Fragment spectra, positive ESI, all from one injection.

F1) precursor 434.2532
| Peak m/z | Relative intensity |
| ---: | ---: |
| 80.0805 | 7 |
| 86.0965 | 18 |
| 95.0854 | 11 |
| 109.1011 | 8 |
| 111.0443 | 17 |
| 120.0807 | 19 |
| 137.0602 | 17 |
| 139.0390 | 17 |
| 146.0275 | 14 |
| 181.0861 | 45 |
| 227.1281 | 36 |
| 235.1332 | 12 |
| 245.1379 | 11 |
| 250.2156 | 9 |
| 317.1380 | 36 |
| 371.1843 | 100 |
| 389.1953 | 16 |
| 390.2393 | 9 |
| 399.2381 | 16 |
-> Best ion formula, uncertain: C24H36NO6+. RT 4.4 min.
Peak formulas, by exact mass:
- 389.1953 = C22H29O6+ loss of C2H7N
- 371.1843 = C22H27O5+ loss of C2H9NO
- 317.1380 = C18H21O5+
- 250.2156 = C16H28NO+
- 245.1379 = C12H21O5+
- 235.1332 = C14H19O3+
- 227.1281 = C12H19O4+
- 181.0861 = C10H13O3+
- 139.0390 = C7H7O3+
- 137.0602 = C8H9O2+
- 120.0807 = C8H10N+
- 111.0443 = C6H7O2+
- 109.1011 = C8H13+
- 95.0854 = C7H11+
- 86.0965 = C5H12N+

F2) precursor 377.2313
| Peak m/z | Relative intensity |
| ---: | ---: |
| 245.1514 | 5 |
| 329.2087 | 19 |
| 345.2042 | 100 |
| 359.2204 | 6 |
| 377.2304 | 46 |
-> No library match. No confident formula. Neutral losses: CH4O to 345.2042. RT 4.3 min.

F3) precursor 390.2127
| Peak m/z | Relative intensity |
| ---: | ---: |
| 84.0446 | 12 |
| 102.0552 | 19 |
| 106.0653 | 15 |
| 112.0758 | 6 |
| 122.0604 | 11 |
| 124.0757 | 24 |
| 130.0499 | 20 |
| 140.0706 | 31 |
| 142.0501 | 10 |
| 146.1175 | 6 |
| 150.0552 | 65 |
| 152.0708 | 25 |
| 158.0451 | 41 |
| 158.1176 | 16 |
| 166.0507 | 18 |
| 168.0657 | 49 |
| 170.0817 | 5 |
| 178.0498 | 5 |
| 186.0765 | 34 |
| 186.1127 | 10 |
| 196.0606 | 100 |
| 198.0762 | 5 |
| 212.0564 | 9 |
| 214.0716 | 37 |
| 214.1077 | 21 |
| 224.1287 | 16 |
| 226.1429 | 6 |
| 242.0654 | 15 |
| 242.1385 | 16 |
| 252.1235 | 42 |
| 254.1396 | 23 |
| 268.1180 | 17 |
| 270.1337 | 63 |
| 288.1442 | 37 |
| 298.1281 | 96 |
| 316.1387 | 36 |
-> Best ion formula, uncertain: C18H32NO8+. RT 4.2 min.
Ranked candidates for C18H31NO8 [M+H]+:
- 32% CCCCCCCCC(=O)OC12CC(O)C(N)C(O1)C(C(O)CO)OC2=O
- 7% CCC1OC(C)C(O)C1OC1OC(CC)C(OC(C)=O)C(O)C1NC(C)=O
- 61% other
Peak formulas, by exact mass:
- 316.1387 = C14H22NO7+ loss of C4H10O
- 288.1442 = C13H22NO6+
- 270.1337 = C13H20NO5+
- 254.1396 = C13H20NO4+
- 242.1385 = C12H20NO4+
- 226.1429 = C12H20NO3+
- 224.1287 = C12H18NO3+
- 214.1077 = C10H16NO4+
- 214.0716 = C9H12NO5+
- 212.0564 = C9H10NO5+
- 198.0762 = C9H12NO4+
- 196.0606 = C9H10NO4+
- 186.1127 = C9H16NO3+
- 186.0765 = C8H12NO4+
- 178.0498 = C9H8NO3+
- 170.0817 = C8H12NO3+
- 168.0657 = C8H10NO3+
- 166.0507 = C8H8NO3+
- 158.1176 = C8H16NO2+
- 158.0451 = C6H8NO4+
- 152.0708 = C8H10NO2+
- 150.0552 = C8H8NO2+
- 146.1175 = C7H16NO2+
- 142.0501 = C6H8NO3+
- 140.0706 = C7H10NO2+
- 130.0499 = C5H8NO3+
- 124.0757 = C7H10NO+
- 122.0604 = C7H8NO+
- 112.0758 = C6H10NO+
- 106.0653 = C7H8N+
- 102.0552 = C4H8NO2+
- 84.0446 = C4H6NO+

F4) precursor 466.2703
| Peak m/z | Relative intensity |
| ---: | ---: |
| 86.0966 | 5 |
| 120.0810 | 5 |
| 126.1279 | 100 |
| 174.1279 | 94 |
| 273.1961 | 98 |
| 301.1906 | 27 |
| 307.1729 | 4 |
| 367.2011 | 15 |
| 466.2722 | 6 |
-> C27H36N3O4+; most likely C27H35N3O4 as [M+H]+. No structure assigned. RT 4.2 min.
Peak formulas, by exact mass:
- 466.2722 = C27H36N3O4+ precursor
- 367.2011 = C22H27N2O3+ loss of C5H9NO
- 301.1906 = C18H25N2O2+
- 273.1961 = C17H25N2O+
- 174.1279 = C12H16N+
- 126.1279 = C8H16N+
- 120.0810 = C8H10N+
- 86.0966 = C5H12N+

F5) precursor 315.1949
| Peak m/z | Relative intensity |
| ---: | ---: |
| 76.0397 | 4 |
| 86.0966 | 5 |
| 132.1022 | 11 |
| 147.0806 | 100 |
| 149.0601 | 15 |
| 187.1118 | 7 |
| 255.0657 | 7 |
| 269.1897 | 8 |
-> C20H27O3+; most likely C20H26O3 as [M+H]+. No structure assigned. RT 4.3 min.
Ranked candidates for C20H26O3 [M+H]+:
- 29% CC(C)c1ccc2c(c1)C(=O)CC1C(C)(C(=O)O)CCCC21C
- 4% C=C(C)c1ccc2c(c1)CCC1C(C)(CCCC1(C)C(=O)O)O2
- 3% 12-Oxograndiflorenic acid, C=C1CC23CCC4C(C)(C(=O)O)CCCC4(C)C2=CC(=O)C1C3
- 64% other
Peak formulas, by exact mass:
- 269.1897 = C19H25O+ loss of CH2O2
- 187.1118 = C13H15O+
- 149.0601 = C9H9O2+
- 147.0806 = C10H11O+

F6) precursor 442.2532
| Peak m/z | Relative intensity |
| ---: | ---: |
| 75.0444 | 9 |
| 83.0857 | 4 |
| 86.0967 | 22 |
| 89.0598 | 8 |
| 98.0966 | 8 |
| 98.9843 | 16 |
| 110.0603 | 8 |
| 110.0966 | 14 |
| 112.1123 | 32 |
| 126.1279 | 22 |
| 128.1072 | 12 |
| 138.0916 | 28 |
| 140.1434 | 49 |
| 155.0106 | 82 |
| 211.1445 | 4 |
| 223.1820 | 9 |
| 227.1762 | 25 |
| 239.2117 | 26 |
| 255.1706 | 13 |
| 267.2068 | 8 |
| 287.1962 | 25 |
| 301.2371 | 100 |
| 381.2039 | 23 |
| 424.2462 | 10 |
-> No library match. No confident formula. By mass alone: 140.1434 C9H18N+, 138.0916 C8H12NO+, 128.1072 C7H14NO+, 126.1279 C8H16N+, 112.1123 C7H14N+, 110.0966 C7H12N+, 110.0603 C6H8NO+, 98.0966 C6H12N+, 89.0598 C4H9O2+, 86.0967 C5H12N+, 75.0444 C3H7O2+. Possible markers: 86.0967 (leucine or isoleucine immonium). RT 4.4 min.

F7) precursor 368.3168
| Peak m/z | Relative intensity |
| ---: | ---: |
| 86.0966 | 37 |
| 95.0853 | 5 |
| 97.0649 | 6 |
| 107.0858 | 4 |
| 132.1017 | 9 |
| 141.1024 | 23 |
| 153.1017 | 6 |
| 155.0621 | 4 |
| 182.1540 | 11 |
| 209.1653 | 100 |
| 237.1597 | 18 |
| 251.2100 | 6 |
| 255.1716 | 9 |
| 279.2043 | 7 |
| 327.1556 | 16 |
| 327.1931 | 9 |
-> Best ion formula, uncertain: C22H42NO3+. A better scan would help confirm this. Some main peaks are unassigned, so the spectrum may be mixed. RT 4.4 min.

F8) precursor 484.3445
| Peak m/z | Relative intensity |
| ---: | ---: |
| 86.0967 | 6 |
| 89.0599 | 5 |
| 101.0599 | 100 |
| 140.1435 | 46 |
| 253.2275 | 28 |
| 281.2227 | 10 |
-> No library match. No confident formula. By mass alone: 140.1435 C9H18N+, 101.0599 C5H9O2+, 86.0967 C5H12N+. RT 4.3 min.

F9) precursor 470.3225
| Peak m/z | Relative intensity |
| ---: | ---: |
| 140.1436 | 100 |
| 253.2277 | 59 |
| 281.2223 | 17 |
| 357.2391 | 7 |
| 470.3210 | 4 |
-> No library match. Ranked ion formulas (unconfirmed): C24H44N3O6+ 0.37. By mass alone: 140.1436 C9H18N+. RT 4.3 min.

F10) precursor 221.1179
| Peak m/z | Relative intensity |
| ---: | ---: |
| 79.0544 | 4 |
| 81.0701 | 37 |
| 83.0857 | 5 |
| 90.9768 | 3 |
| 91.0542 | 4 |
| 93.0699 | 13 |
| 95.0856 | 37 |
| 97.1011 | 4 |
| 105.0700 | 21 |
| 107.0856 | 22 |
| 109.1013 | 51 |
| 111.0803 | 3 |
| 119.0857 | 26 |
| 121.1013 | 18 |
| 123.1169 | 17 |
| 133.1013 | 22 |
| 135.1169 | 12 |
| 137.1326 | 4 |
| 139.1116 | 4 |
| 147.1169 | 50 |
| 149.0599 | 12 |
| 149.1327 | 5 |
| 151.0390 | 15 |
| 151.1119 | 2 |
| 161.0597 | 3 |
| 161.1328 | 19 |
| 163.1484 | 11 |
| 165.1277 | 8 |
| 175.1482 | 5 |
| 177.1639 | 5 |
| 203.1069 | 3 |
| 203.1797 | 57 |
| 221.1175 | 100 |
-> Ion formula C13H17O3+; adduct and structure open. RT 4.3 min.
Peak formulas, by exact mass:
- 221.1175 = C13H17O3+ precursor
- 203.1069 = C13H15O2+ loss of H2O
- 165.1277 = C11H17O+ loss of C2O2
- 161.0597 = C10H9O2+ loss of C3H8O
- 151.1119 = C10H15O+ loss of C3H2O2
- 151.0390 = C8H7O3+ loss of C5H10
- 149.1327 = C11H17+ loss of C2O3
- 149.0599 = C9H9O2+ loss of C4H8O
- 147.1169 = C11H15+ loss of C2H2O3
- 139.1116 = C9H15O+ loss of C4H2O2
- 137.1326 = C10H17+ loss of C3O3
- 135.1169 = C10H15+ loss of C3H2O3
- 133.1013 = C10H13+ loss of C3H4O3
- 123.1169 = C9H15+ loss of C4H2O3
- 121.1013 = C9H13+
- 119.0857 = C9H11+
- 111.0803 = C7H11O+
- 109.1013 = C8H13+
- 107.0856 = C8H11+
- 105.0700 = C8H9+
- 97.1011 = C7H13+
- 95.0856 = C7H11+
- 93.0699 = C7H9+
- 91.0542 = C7H7+
- 83.0857 = C6H11+
- 81.0701 = C6H9+
- 79.0544 = C6H7+

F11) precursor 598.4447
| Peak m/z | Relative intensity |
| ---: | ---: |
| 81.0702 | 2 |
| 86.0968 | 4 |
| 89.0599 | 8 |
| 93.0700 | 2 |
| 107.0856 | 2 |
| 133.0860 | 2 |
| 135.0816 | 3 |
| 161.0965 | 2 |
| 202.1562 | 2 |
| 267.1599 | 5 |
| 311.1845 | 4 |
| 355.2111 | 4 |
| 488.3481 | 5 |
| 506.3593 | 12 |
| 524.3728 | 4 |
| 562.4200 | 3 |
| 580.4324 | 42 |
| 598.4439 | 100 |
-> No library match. Ranked ion formulas (unconfirmed): C32H60N3O7+ 0.10. Neutral losses: H2O to 580.4324. By mass alone: 93.0700 C7H9+, 89.0599 C4H9O2+, 86.0968 C5H12N+. Possible markers: 89.0599 (polyethylene glycol unit). RT 4.3 min.

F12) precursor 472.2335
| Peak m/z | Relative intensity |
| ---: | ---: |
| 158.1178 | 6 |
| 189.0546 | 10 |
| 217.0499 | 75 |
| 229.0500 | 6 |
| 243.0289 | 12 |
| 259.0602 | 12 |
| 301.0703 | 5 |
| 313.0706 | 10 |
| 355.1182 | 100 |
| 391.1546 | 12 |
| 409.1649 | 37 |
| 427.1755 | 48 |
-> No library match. Ranked ion formulas (unconfirmed): C26H34NO7+ 0.74. Assuming C26H34NO7+: fragments: 427.1755 C24H27O7+, 409.1649 C24H25O6+, 391.1546 C24H23O5+, 355.1182 C20H19O6+, 313.0706 C17H13O6+, 301.0703 C16H13O6+, 259.0602 C14H11O5+, 243.0289 C13H7O5+, 229.0500 C13H9O4+, 217.0499 C12H9O4+, 189.0546 C11H9O3+, 158.1178 C8H16NO2+. Neutral losses: C2H7N to 427.1755. RT 4.4 min.

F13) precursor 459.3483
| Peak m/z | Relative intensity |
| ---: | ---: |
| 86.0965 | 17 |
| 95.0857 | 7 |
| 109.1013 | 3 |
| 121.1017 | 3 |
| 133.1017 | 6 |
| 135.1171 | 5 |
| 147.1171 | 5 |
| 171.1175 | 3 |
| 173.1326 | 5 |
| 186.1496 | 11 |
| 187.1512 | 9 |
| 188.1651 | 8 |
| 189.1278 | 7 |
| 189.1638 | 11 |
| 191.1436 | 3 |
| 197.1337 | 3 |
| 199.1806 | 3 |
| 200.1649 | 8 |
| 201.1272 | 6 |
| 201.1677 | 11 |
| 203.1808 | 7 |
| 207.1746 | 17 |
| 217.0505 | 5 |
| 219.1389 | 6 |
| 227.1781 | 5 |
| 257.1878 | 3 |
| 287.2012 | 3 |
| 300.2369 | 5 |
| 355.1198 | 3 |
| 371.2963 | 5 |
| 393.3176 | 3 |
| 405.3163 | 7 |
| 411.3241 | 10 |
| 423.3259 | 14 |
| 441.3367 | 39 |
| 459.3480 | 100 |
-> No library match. No confident formula. Neutral losses: H2O to 441.3367, 2 H2O to 423.3259, 3 H2O to 405.3163. By mass alone: 173.1326 C13H17+, 171.1175 C13H15+, 147.1171 C11H15+, 135.1171 C10H15+, 133.1017 C10H13+, 121.1017 C9H13+, 109.1013 C8H13+, 95.0857 C7H11+, 86.0965 C5H12N+. Possible markers: 86.0965 (leucine or isoleucine immonium). RT 4.2 min.

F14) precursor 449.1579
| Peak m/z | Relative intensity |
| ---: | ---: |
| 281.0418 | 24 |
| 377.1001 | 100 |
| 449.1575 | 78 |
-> Best ion formula, uncertain: C24H26NaO7+. Class: Benzopyrans. RT 4.3 min.
Peak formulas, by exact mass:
- 449.1575 = C24H26NaO7+ precursor
- 377.1001 = C20H18NaO6+ loss of C4H8O
- 281.0418 = C14H10NaO5+

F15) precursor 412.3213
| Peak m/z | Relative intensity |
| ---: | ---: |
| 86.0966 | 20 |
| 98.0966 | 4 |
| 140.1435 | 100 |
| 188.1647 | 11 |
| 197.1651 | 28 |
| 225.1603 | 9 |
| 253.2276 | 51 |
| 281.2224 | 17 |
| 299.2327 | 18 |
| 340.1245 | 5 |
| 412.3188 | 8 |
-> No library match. No confident formula. By mass alone: 140.1435 C9H18N+, 86.0966 C5H12N+. Possible markers: 86.0966 (leucine or isoleucine immonium). RT 4.3 min.

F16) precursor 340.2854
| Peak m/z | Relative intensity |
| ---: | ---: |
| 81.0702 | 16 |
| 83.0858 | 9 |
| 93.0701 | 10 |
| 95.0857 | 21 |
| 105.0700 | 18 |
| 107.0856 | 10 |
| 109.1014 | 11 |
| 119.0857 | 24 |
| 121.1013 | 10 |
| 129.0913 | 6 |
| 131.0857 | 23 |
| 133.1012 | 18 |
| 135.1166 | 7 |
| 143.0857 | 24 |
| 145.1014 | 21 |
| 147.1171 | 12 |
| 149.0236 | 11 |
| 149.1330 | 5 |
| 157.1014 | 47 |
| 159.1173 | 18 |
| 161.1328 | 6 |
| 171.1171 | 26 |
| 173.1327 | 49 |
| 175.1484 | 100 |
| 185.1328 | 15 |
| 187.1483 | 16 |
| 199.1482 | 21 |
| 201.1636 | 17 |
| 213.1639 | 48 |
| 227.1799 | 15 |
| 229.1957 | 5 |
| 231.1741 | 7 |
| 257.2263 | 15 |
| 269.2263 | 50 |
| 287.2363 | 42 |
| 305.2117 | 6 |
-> C20H38NO3+; most likely C20H34O3 as [M+NH4]+. No structure assigned. RT 4.4 min.
Peak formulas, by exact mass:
- 287.2363 = C20H31O+ loss of 2 H2O + NH3
- 269.2263 = C20H29+ loss of H9NO3
- 257.2263 = C19H29+ loss of CH9NO3
- 229.1957 = C17H25+
- 227.1799 = C17H23+
- 187.1483 = C14H19+
- 185.1328 = C14H17+
- 175.1484 = C13H19+
- 173.1327 = C13H17+
- 171.1171 = C13H15+
- 161.1328 = C12H17+
- 159.1173 = C12H15+
- 157.1014 = C12H13+
- 149.1330 = C11H17+
- 147.1171 = C11H15+
- 145.1014 = C11H13+
- 143.0857 = C11H11+
- 135.1166 = C10H15+
- 133.1012 = C10H13+
- 131.0857 = C10H11+
- 129.0913 = C7H13O2+
- 121.1013 = C9H13+
- 119.0857 = C9H11+
- 109.1014 = C8H13+
- 107.0856 = C8H11+
- 105.0700 = C8H9+
- 95.0857 = C7H11+
- 93.0701 = C7H9+
- 83.0858 = C6H11+
- 81.0702 = C6H9+

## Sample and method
Organism: Amycolatopsis
Instrument: Q-Exactive
Preparation in this study: Cell culture extracts analysed by LC-MS/MS on a Q-Exactive instrument.
Study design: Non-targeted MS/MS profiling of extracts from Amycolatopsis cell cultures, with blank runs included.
Run details: method: Q-Exactive LC-MS/MS; material: cell culture extract
Data set: Amycolatopsis Extracts
Accession: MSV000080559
